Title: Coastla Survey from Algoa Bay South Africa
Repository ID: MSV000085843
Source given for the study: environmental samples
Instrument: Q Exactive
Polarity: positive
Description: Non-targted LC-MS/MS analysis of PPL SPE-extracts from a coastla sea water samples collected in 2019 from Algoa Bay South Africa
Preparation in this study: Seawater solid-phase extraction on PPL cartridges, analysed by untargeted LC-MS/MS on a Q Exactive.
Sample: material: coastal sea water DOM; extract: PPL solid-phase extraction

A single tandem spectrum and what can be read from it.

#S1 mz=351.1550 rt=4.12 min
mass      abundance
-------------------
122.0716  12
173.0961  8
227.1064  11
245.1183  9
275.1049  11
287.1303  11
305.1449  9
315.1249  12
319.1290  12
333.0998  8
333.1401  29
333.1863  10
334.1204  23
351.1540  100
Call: Best ion formula, uncertain: C17H23N2O6+. This spectrum alone may not be enough to confirm it.
